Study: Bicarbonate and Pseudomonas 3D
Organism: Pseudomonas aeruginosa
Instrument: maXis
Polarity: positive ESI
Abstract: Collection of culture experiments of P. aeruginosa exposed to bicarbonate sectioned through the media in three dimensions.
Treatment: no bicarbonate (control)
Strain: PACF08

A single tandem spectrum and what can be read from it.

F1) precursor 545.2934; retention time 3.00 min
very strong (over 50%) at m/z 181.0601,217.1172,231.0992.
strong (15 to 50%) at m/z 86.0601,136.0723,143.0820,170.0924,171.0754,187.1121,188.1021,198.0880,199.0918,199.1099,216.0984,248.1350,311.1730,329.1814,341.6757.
Low-mass fragments fit 86.0601 C4H8NO+.
